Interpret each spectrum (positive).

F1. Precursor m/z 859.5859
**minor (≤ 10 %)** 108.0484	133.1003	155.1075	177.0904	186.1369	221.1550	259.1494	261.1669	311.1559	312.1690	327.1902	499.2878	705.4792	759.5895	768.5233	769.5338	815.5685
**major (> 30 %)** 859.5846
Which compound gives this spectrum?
Neutral losses: C3H9NO2 to 768.5233. Small ions: 133.1003 C10H13+. No confident formula. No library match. RT = 730 s

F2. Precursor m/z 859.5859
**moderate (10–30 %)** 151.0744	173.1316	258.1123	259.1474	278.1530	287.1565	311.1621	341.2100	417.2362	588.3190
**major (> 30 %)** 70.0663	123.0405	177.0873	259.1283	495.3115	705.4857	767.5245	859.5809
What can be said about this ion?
Small ions: 173.1316 C13H17+. No confident formula. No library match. RT = 730 s

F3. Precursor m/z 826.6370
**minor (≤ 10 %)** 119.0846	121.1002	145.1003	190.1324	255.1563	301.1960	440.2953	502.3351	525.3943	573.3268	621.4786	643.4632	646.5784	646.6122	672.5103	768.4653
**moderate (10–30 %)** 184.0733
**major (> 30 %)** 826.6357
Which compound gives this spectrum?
Small ions: 145.1003 C11H13+, 121.1002 C9H13+, 119.0846 C9H11+. No confident formula. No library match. RT = 730 s

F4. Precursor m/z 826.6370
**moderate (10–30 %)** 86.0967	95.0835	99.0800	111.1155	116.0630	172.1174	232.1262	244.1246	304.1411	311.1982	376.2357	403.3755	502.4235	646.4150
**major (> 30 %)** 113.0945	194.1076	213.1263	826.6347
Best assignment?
Small ions: 86.0967 C5H12N+. No confident formula. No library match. RT = 730 s

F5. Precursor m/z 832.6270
**minor (≤ 10 %)** 123.1185	210.1369	211.1069	353.2219	395.2705	404.3485 [C24H47NNaO2+]
**major (> 30 %)** 832.6282 [C47H87NNaO9+ (precursor)]
What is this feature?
Best ion formula, uncertain: C47H87NNaO9+. Class: Sphingolipids. This scan alone may not settle the call. Confidence 0.90. RT = 731 s

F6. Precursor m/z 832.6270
**minor (≤ 10 %)** 66.0091 [C4H2O+•]	83.0853 [C6H11+]	95.0085	119.0839	135.1157	143.0885	175.1446	185.0414 [C6H10NaO5+]	202.0966 [C11H15NaO2+•]	209.1329 [C16H17+]	303.2078	313.1114	404.3488 [C24H47NNaO2+]	406.2445 [C19H36NO8+]	406.3525 [C22H48NO5+]	605.3916 [C32H56NNaO8+•]	652.5689
**major (> 30 %)** 832.6272 [C47H87NNaO9+ (precursor)]
Best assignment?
Probably HexCer 41:3;O3, C47H87NO9, as [M+Na]+. This scan alone may not settle the call. Confidence 0.85. RT = 731 s

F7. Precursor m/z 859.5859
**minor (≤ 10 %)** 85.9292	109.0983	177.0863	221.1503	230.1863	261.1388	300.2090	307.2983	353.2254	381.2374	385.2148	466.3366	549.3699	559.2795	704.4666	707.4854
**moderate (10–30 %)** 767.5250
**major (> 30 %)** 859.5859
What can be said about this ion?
No confident formula. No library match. RT = 731 s

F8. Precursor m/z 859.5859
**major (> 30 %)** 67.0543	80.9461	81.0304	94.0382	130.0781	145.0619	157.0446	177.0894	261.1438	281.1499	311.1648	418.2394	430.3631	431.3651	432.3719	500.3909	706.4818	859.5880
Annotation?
Small ions: 67.0543 C5H7+. No confident formula. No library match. RT = 731 s

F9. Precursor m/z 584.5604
**minor (≤ 10 %)** 67.0535 [C5H7+]	123.1147	147.1171 [C11H15+]	175.1460	264.2662	283.2834	302.3129	539.2365
**moderate (10–30 %)** 89.0589	96.0792	119.0847 [C9H11+]	237.2403	246.1049	300.2924	318.2953
**major (> 30 %)** 60.0446 [C2H6NO+]	61.0474	71.0857 [C5H11+]
Annotation?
Best ion formula, uncertain: C36H74NO4+. Confidence 0.83. RT = 732 s

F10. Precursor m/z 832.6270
**minor (≤ 10 %)** 120.0160	133.0999	149.0945 [C8H14NaO+]	249.2155	285.1837	304.2142	346.1908	536.4077 [C32H56O6+•]	599.4373	733.5624
**major (> 30 %)** 832.6281 [C47H87NNaO9+ (precursor)]
What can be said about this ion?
Probably HexCer 41:3;O3, C47H87NO9, as [M+Na]+. This scan alone may not settle the call. Confidence 0.85. RT = 732 s

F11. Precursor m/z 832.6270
**minor (≤ 10 %)** 68.0460	91.0539 [C7H7+]	112.0124	133.1033	159.1151	261.1594	405.3550	636.4457	653.5688
**moderate (10–30 %)** 84.0188	96.0178	97.0645 [C6H9O+]	113.0201 [C3H6NaO3+]	203.0522 [C6H12NaO6+]	404.3502	494.3092
**major (> 30 %)** 185.0428 [C6H10NaO5+]	832.6265 [C47H87NNaO9+ (precursor)]
Which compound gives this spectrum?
Probably HexCer 41:3;O3, C47H87NO9, as [M+Na]+. This scan alone may not settle the call. Confidence 0.83. RT = 732 s

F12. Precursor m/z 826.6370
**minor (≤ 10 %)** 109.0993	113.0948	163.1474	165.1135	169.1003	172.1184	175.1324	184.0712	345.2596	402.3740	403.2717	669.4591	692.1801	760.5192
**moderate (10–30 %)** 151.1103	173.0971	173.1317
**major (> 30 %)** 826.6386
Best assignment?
Small ions: 173.1317 C13H17+, 172.1184 C6H14N5O+, 169.1003 C13H13+, 163.1474 C12H19+. No confident formula. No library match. RT = 732 s

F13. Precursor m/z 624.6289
**minor (≤ 10 %)** 57.0684	70.0636	81.0683	109.0652 [C7H9O+]	121.0646 [C8H9O+]	169.0998	193.1031	247.1410	317.8419	358.3688 [C22H48NO2+]
**moderate (10–30 %)** 88.0777	120.0434	276.1809	312.2983	624.6292 [C40H82NO3+ (precursor)]
**major (> 30 %)** 311.2951 [C20H39O2+]	340.3581 [C22H46NO+]	341.3619
Best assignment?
The ion is C40H82NO3+. Class: Fatty Acyls. This scan alone may not settle the call. Confidence 0.97. RT = 733 s.
Candidates for C40H81NO3 [M+H]+, with the chance of each: 2-[2-hydroxyethyl(octadecyl)amino]ethyl octadecanoate, CCCCCCCCCCCCCCCCCCN(CCO)CCOC(=O)CCCCCCCCCCCCCCCCC (0.21) | not listed (0.79)

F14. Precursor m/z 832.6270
**minor (≤ 10 %)** 95.0082	133.0994	157.1006 [C12H13+]	159.0801 [C11H11O+]	173.1325 [C13H17+]	229.1553 [C14H22NaO+]	254.2001	265.1993 [C13H29O5+]	333.2183	377.2379	404.3475 [C24H47NNaO2+]	481.3081	596.3887	729.5224	777.2794	790.5756 [C44H81NNaO9+]	815.6043 [C47H84NaO9+]
**major (> 30 %)** 832.6273 [C47H87NNaO9+ (precursor)]
Identity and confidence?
Probably HexCer 41:3;O3, C47H87NO9, as [M+Na]+. This scan alone may not settle the call. Confidence 0.84. RT = 733 s

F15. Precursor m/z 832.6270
**minor (≤ 10 %)** 71.0854 [C5H11+]	95.0090	113.0202 [C3H6NaO3+]	121.1021 [C9H13+]	129.0689 [C10H9+]	145.1010 [C11H13+]	155.1050 [C7H16NaO2+]	158.1054	176.1061 [C11H14NO+]	177.1260	185.0432	199.1489 [C15H19+]	237.2145	242.1647 [C15H23NaO+•]	297.1647 [C23H21+]	404.3478 [C24H47NNaO2+]	518.3854 [C31H52NO5+]
**major (> 30 %)** 832.6270 [C47H87NNaO9+ (precursor)]
Identity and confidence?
Probably HexCer 41:3;O3, C47H87NO9, as [M+Na]+. This scan alone may not settle the call. Confidence 0.83. RT = 733 s

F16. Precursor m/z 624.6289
**minor (≤ 10 %)** 85.1012 [C6H13+]	125.0967 [C8H13O+]	147.1165 [C11H15+]	169.0997	169.1252	178.1602	340.3602	342.3626	355.2286	467.3064	511.3937
**moderate (10–30 %)** 97.0668	165.1267 [C11H17O+]	311.2956 [C20H39O2+]
**major (> 30 %)** 624.6299 [C40H82NO3+ (precursor)]
What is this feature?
Best ion formula, uncertain: C40H82NO3+. Confidence 0.81. RT = 733 s.
Candidates for C40H81NO3 [M+H]+, with the chance of each: 2-[2-hydroxyethyl(octadecyl)amino]ethyl octadecanoate, CCCCCCCCCCCCCCCCCCN(CCO)CCOC(=O)CCCCCCCCCCCCCCCCC (0.12) | not listed (0.88)

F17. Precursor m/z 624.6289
**minor (≤ 10 %)** 57.0701 [C4H9+]	121.0985	134.1046	195.1376 [C12H19O2+]	222.1457	243.1140	313.3051	343.3702	480.2776	624.6324 [C40H82NO3+ (precursor)]
**moderate (10–30 %)** 88.0750 [C4H10NO+]	95.0857 [C7H11+]	120.0417	312.2998	358.3681 [C22H48NO2+]
**major (> 30 %)** 311.2950 [C20H39O2+]	340.3575 [C22H46NO+]	341.3617
Identity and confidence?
Tentatively 2-[2-hydroxyethyl(octadecyl)amino]ethyl octadecanoate, CCCCCCCCCCCCCCCCCCN(CCO)CCOC(=O)CCCCCCCCCCCCCCCCC or a related isomer (C40H81NO3, [M+H]+). Class: Fatty Acyls. Confidence 0.68. RT = 734 s.
Candidates for C40H81NO3 [M+H]+, with the chance of each: 2-[2-hydroxyethyl(octadecyl)amino]ethyl octadecanoate, CCCCCCCCCCCCCCCCCCN(CCO)CCOC(=O)CCCCCCCCCCCCCCCCC (0.68) | not listed (0.32)

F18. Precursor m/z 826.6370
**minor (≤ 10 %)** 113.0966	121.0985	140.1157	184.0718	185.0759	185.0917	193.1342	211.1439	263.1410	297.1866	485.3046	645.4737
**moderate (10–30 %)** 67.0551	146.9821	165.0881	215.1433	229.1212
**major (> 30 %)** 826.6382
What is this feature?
Small ions: 113.0966 C7H13O+. No confident formula. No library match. RT = 734 s

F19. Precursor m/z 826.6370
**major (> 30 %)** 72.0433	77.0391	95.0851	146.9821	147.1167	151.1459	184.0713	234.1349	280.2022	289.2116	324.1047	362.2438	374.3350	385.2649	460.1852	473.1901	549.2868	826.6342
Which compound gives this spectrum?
Small ions: 147.1167 C11H15+, 95.0851 C7H11+, 77.0391 C6H5+. No confident formula. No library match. RT = 734 s

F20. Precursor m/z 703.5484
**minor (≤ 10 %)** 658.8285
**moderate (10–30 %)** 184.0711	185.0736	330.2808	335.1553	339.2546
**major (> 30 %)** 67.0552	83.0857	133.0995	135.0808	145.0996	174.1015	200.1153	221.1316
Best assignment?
Small ions: 135.0808 C9H11O+, 83.0857 C6H11+. No confident formula. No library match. RT = 735 s

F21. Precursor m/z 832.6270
**minor (≤ 10 %)** 120.0851	125.0969 [C8H13O+]	181.1000	233.2969	237.1621	273.1626	285.1852 [C19H25O2+]	298.1936 [C20H26O2+•]	365.2079	379.2198	457.3600	539.4913	579.3837 [C31H56NaO8+]	593.3681 [C31H54NaO9+]	668.4948
**major (> 30 %)** 832.6271 [C47H87NNaO9+ (precursor)]
Identity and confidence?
Probably HexCer 41:3;O3, C47H87NO9, as [M+Na]+. This scan alone may not settle the call. Confidence 0.77. RT = 735 s

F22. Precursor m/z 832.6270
**minor (≤ 10 %)** 95.0101 [C3H4NaO2+]	96.0172	111.0267	138.0518 [C5H9NNaO2+]	169.1010 [C13H13+]	460.3765	504.2912 [C26H43NNaO7+]
**moderate (10–30 %)** 81.0712	84.0170	93.0685	107.0849 [C8H11+]	113.0205 [C3H6NaO3+]	202.0424	203.0524 [C6H12NaO6+]	494.3100
**major (> 30 %)** 185.0419 [C6H10NaO5+]	404.3492 [C24H47NNaO2+]	832.6273 [C47H87NNaO9+ (precursor)]
What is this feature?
Probably HexCer 41:3;O3, C47H87NO9, as [M+Na]+. This scan alone may not settle the call. Confidence 0.77. RT = 736 s

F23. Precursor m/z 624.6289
**minor (≤ 10 %)** 57.0711	70.0644 [C4H8N+]	72.0806 [C4H10N+]	83.0832	101.0583	102.0897	125.0423	173.1268	191.1425 [C13H19O+]	286.1439	312.2978	323.3548
**moderate (10–30 %)** 88.0751 [C4H10NO+]	342.3647	624.6255 [C40H82NO3+ (precursor)]
**major (> 30 %)** 311.2944 [C20H39O2+]	340.3571 [C22H46NO+]	341.3624
Which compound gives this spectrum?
Tentatively 2-[2-hydroxyethyl(octadecyl)amino]ethyl octadecanoate, CCCCCCCCCCCCCCCCCCN(CCO)CCOC(=O)CCCCCCCCCCCCCCCCC or a related isomer (C40H81NO3, [M+H]+). Confidence 0.68. RT = 736 s.
Candidates for C40H81NO3 [M+H]+, with the chance of each: 2-[2-hydroxyethyl(octadecyl)amino]ethyl octadecanoate, CCCCCCCCCCCCCCCCCCN(CCO)CCOC(=O)CCCCCCCCCCCCCCCCC (0.68) | not listed (0.32)

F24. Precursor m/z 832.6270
**minor (≤ 10 %)** 157.0453	239.1815	275.1417	277.1189	316.1343	418.3670	494.3123 [C27H44NO7+]
**moderate (10–30 %)** 83.0855 [C6H11+]	109.1022	113.0207 [C3H6NaO3+]	119.0844	125.0960 [C8H13O+]	203.0520 [C6H12NaO6+]	405.3492	495.3135
**major (> 30 %)** 185.0420 [C6H10NaO5+]	404.3488 [C24H47NNaO2+]	832.6265 [C47H87NNaO9+ (precursor)]
Best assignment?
Tentatively the lipid HexCer 41:3;O3 (C47H87NO9, [M+Na]+). This scan alone may not settle the call. Confidence 0.67. RT = 737 s

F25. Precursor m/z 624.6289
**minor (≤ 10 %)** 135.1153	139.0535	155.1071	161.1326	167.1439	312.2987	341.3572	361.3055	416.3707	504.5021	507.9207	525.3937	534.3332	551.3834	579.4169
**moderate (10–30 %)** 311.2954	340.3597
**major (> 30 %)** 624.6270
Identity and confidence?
The ion is C40H82NO3+. This scan alone may not settle the call. RT = 737 s

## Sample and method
Species: Tunicata
Instrument: 6545 Q-TOF LC/MS
Preparation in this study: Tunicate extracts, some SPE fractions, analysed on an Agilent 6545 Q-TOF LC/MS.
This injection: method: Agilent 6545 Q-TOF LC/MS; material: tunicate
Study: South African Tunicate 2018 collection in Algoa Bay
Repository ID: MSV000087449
